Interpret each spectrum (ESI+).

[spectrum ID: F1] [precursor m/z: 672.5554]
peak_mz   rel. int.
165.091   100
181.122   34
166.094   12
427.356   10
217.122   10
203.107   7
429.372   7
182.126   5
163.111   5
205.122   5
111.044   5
Tentative composition C42H74NO5+. A better scan would help confirm this. It comes off at 9.6 min.
Peak assignments: 111.044 = C6H7O2+ | 163.111 = C11H15O+ | 165.091 = C10H13O2+ | 181.122 = C11H17O2+ | 203.107 = C13H15O2+ | 205.122 = C13H17O2+ | 217.122 = C14H17O2+ | 427.356 = C29H47O2+ | 429.372 = C29H49O2+

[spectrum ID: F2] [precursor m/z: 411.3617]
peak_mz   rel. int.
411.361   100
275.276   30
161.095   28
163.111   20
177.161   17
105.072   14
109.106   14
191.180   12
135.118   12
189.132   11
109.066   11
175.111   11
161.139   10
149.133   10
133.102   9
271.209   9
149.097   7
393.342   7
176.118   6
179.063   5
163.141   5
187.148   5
Tentative composition C29H47O+. It comes off at 9.6 min.

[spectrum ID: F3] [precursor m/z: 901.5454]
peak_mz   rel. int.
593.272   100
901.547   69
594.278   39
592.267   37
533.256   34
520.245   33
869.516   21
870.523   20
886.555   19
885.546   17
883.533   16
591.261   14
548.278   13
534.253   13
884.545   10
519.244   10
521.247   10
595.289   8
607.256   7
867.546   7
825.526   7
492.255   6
Tentative composition C55H73N4O7+. A better scan would help confirm this. It comes off at 9.7 min.
Peak assignments: 520.245 = C29H34N3O6+ | 533.256 = C33H33N4O3+ | 548.278 = C36H38NO4+ | 591.261 = C35H35N4O5+ | 592.267 = C37H38NO6+ | 595.289 = C35H39N4O5+ | 607.256 = C35H35N4O6+ | 869.516 = C54H69N4O6+ (CH4O lost) | 883.533 = C55H71N4O6+ (H2O lost) | 884.545 = C55H72N4O6+• | 901.547 = C55H73N4O7+ precursor

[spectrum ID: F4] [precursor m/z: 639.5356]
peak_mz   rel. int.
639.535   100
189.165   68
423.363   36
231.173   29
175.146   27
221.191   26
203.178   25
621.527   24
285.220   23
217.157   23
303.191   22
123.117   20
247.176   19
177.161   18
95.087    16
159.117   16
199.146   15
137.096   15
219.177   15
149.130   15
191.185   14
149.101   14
Tentative composition C42H71O4+. It comes off at 9.8 min.

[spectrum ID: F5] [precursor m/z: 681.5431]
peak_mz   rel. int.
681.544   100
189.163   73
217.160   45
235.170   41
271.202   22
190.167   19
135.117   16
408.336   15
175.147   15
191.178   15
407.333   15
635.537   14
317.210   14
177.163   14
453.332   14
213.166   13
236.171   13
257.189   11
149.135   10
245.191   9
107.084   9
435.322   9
Ion C44H73O5+, likely [M+H]+ of C44H72O5; structure open. A better scan would help confirm this. It comes off at 9.8 min.
Peak assignments: 135.117 = C10H15+ | 175.147 = C13H19+ | 177.163 = C13H21+ | 189.163 = C14H21+ | 191.178 = C14H23+ | 217.160 = C15H21O+ | 235.170 = C15H23O2+ | 245.191 = C17H25O+ | 257.189 = C18H25O+ | 317.210 = C20H29O3+ | 635.537 = C43H71O3+ (CH2O2 lost) | 681.544 = C44H73O5+ precursor
Structure candidates for C44H72O5 [M+H]+, most likely first: CCCCCCCCCCCCCC(=O)OC1CCC2(C)C(CCC3(C)C2C(=O)C=C2C4CC(C)(C(=O)O)CCC4(C)CCC23C)C1(C)C, p=0.16 | something else, p=0.84

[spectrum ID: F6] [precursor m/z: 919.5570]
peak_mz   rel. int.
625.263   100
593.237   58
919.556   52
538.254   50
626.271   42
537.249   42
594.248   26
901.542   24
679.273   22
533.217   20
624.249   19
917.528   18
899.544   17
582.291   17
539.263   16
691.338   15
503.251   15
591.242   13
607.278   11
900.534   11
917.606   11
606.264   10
Tentative composition C55H75N4O8+. A better scan would help confirm this. It comes off at 9.9 min.
Peak assignments: 538.254 = C29H36N3O7+ | 582.291 = C32H42N2O8+• | 591.242 = C31H35N4O8+ | 593.237 = C34H33N4O6+ | 594.248 = C36H36NO7+ | 624.249 = C36H36N2O8+• | 625.263 = C35H37N4O7+ | 626.271 = C35H38N4O7+• | 679.273 = C38H39N4O8+ | 691.338 = C42H47N2O7+ | 901.542 = C55H73N4O7+ (H2O lost) | 919.556 = C55H75N4O8+ precursor

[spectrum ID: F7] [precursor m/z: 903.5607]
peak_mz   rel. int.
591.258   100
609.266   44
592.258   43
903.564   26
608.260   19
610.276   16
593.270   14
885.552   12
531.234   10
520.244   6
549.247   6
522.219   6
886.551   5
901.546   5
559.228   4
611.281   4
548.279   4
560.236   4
Ion C55H75N4O7+, likely [M+H]+ of C55H74N4O7; structure open. Class: Tetrapyrroles and derivatives. It comes off at 9.9 min.
Peak assignments: 520.244 = C29H34N3O6+ | 531.234 = C30H33N3O6+• | 548.279 = C36H38NO4+ | 549.247 = C33H33N4O4+ | 560.236 = C31H34N3O7+ | 591.258 = C35H35N4O5+ | 592.258 = C36H36N2O6+• | 608.260 = C35H36N4O6+• | 610.276 = C35H38N4O6+• | 885.552 = C55H73N4O6+ (H2O lost) | 903.564 = C55H75N4O7+ precursor

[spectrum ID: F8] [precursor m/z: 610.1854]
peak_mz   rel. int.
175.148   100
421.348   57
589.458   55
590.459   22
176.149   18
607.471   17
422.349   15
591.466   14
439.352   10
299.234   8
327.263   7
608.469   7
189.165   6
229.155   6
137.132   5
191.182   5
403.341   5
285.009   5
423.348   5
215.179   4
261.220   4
Reads as siloxane background ion. A better scan would help confirm this. It comes off at 10.1 min.

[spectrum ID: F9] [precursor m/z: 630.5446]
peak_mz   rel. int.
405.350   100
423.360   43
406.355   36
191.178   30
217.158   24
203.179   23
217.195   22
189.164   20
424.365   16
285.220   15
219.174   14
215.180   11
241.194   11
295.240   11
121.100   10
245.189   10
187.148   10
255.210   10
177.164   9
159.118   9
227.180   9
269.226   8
Ion C40H72NO4+, likely [M+NH4]+ of C40H68O4; structure open. Much of the strong signal is not assigned to this ion. It comes off at 10.2 min.

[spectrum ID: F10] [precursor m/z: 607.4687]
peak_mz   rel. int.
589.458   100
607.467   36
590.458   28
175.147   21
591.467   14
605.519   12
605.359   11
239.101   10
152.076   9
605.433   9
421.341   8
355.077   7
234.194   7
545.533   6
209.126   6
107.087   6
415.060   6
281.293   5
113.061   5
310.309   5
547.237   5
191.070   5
Tentative composition C38H64NaO4+. A better scan would help confirm this. It comes off at 10.2 min.
Peak assignments: 175.147 = C13H19+ | 191.070 = C11H11O3+ | 589.458 = C38H62NaO3+ (H2O lost) | 607.467 = C38H64NaO4+ precursor

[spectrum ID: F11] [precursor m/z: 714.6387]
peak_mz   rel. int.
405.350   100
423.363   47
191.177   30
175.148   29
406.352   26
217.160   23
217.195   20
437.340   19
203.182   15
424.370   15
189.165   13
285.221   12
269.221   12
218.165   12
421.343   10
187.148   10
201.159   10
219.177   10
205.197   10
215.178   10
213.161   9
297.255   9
Composition C46H84NO4+; not identified further. A better scan would help confirm this. Much of the strong signal is not assigned to this ion. It comes off at 10.2 min.

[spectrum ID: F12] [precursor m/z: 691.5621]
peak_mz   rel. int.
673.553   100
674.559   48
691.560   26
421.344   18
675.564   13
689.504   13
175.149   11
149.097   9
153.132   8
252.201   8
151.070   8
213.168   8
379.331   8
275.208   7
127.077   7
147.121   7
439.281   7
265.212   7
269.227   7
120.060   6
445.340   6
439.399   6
Reads as inorganic or metal-containing ion. A better scan would help confirm this. It comes off at 10.2 min.

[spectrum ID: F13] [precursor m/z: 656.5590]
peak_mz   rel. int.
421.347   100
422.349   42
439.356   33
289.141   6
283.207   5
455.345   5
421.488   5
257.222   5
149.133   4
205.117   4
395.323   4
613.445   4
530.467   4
Composition C42H74NO4+; not identified further. A better scan would help confirm this. Much of the strong signal is not assigned to this ion. It comes off at 10.2 min.

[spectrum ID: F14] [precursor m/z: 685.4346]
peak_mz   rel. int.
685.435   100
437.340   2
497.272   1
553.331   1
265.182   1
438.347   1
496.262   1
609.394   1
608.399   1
Tentative composition C42H63NaO4P+. Another ion of the same compound would help confirm this. It comes off at 10.3 min.

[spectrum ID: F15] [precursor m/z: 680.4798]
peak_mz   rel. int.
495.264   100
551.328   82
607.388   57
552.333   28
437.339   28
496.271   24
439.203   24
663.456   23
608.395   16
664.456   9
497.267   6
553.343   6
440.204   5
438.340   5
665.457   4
Likely Tris(2,4-di-tert-butylphenyl)phosphate, CC(C)(C)c1ccc(OP(=O)(Oc2ccc(C(C)(C)C)cc2C(C)(C)C)Oc2ccc(C(C)(C)C)cc2C(C)(C)C)c(C(C)(C)C)c1 (C42H63O4P, [M+NH4]+). It comes off at 10.3 min.
Peak assignments: 439.203 = C26H32O4P+ | 495.264 = C30H40O4P+ (C12H27N lost) | 496.271 = C30H41O4P+• | 551.328 = C34H48O4P+ (C8H19N lost) | 553.343 = C34H50O4P+ (C8H17N lost) | 607.388 = C38H56O4P+ (C4H11N lost) | 663.456 = C42H64O4P+ (NH3 lost)
Structure candidates for C42H63O4P [M+NH4]+, most likely first: Tris(2,4-di-tert-butylphenyl)phosphate, CC(C)(C)c1ccc(OP(=O)(Oc2ccc(C(C)(C)C)cc2C(C)(C)C)Oc2ccc(C(C)(C)C)cc2C(C)(C)C)c(C(C)(C)C)c1, p=0.79 | something else, p=0.21

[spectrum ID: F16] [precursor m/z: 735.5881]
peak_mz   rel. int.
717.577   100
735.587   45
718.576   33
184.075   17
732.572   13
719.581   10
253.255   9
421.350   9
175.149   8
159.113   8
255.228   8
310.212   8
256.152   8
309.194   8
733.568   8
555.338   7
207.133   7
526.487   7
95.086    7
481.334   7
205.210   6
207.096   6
Tentative composition C43H79N2O7+. It comes off at 10.4 min.
Peak assignments: 95.086 = C7H11+ | 159.113 = C7H15N2O2+ | 421.350 = C23H49O6+ | 717.577 = C43H77N2O6+ (H2O lost) | 735.587 = C43H79N2O7+ precursor

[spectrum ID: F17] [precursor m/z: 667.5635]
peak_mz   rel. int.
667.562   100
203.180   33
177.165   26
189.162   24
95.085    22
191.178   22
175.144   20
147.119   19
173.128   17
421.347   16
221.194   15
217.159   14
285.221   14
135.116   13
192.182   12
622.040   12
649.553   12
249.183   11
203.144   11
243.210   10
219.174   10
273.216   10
Tentative composition C44H75O4+. It comes off at 10.4 min.

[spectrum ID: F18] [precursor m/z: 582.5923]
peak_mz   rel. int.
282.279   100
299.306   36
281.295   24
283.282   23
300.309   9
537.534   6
[M+NH4]+ of C36H72N2O2; probably N-[2-(hexadecanoylamino)ethyl]octadecanamide, CCCCCCCCCCCCCCCCCC(=O)NCCNC(=O)CCCCCCCCCCCCCCC or a near isomer. It comes off at 10.4 min.
Peak assignments: 281.295 = C18H37N2+ | 282.279 = C18H36NO+ | 299.306 = C18H39N2O+ | 537.534 = C34H69N2O2+ (C2H7N lost)
Structure candidates for C36H72N2O2 [M+NH4]+, most likely first: N-[2-(hexadecanoylamino)ethyl]octadecanamide, CCCCCCCCCCCCCCCCCC(=O)NCCNC(=O)CCCCCCCCCCCCCCC, p=0.71 | something else, p=0.29

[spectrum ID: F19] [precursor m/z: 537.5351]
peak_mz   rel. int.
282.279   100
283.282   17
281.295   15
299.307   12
Tentatively N-[2-(hexadecanoylamino)ethyl]hexadecanamide, CCCCCCCCCCCCCCCC(=O)NCCNC(=O)CCCCCCCCCCCCCCC or a related isomer (C34H68N2O2, [M+H]+). It comes off at 10.4 min.
Peak assignments: 281.295 = C18H37N2+ | 282.279 = C18H36NO+
Structure candidates for C34H68N2O2 [M+H]+, most likely first: N-[2-(hexadecanoylamino)ethyl]hexadecanamide, CCCCCCCCCCCCCCCC(=O)NCCNC(=O)CCCCCCCCCCCCCCC, p=0.68 | something else, p=0.32

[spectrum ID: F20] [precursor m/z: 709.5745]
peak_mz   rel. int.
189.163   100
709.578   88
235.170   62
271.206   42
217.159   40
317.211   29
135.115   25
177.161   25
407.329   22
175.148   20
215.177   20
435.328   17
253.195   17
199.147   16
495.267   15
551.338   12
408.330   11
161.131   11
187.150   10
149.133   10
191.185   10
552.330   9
Tentative composition C46H77O5+. A better scan would help confirm this. It comes off at 10.5 min.
Peak assignments: 149.133 = C11H17+ | 175.148 = C13H19+ | 189.163 = C14H21+ | 217.159 = C15H21O+ | 253.195 = C19H25+ | 271.206 = C19H27O+ | 317.211 = C20H29O3+ | 407.329 = C29H43O+ | 709.578 = C46H77O5+ precursor
Structure candidates for C46H76O5 [M+H]+, most likely first: C=C(C)C12CC(OC(=O)CCCCCCCCCCCCCCC)C3(CCC4(C)C(CCC5C6(C)CCC(O)C(C)(C)C6CCC54C)C13)C(=O)O2, p=0.16 | something else, p=0.84

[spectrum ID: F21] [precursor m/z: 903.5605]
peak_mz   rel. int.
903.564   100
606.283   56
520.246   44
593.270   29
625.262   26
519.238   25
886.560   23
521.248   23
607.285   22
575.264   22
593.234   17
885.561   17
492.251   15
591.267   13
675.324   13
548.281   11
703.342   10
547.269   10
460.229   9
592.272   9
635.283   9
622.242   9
Ion C55H75N4O7+, likely [M+H]+ of C55H74N4O7; structure open. It comes off at 10.5 min.
Peak assignments: 460.229 = C23H32N4O6+• | 548.281 = C36H38NO4+ | 575.264 = C35H35N4O4+ | 606.283 = C38H40NO6+ | 622.242 = C35H34N4O7+• | 625.262 = C35H37N4O7+ | 635.283 = C37H39N4O6+ | 886.560 = C55H74N4O6+• | 903.564 = C55H75N4O7+ precursor

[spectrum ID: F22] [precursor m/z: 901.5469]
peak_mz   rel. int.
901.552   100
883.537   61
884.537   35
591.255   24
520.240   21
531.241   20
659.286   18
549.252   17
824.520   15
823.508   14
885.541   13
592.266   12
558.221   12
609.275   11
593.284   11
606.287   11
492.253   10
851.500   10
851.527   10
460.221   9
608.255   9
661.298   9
Tentative composition C55H73N4O7+. A better scan would help confirm this. It comes off at 10.7 min.
Peak assignments: 460.221 = C27H30N3O4+ | 492.253 = C33H34NO3+ | 520.240 = C38H32O2+• | 531.241 = C33H31N4O3+ | 549.252 = C33H33N4O4+ | 558.221 = C31H32N3O7+ | 592.266 = C37H38NO6+ | 606.287 = C38H40NO6+ | 659.286 = C39H39N4O6+ | 661.298 = C39H41N4O6+ | 823.508 = C50H69N3O7+• | 851.527 = C51H71N4O7+ (C4H2 lost) | 883.537 = C55H71N4O6+ (H2O lost) | 901.552 = C55H73N4O7+ precursor

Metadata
Organism or sample type: Atta texana
Mass spectrometer: maXis
Material: ant trash material
Setting: trash location TB
Extract: dichloromethane-methanol (2:1)
Method: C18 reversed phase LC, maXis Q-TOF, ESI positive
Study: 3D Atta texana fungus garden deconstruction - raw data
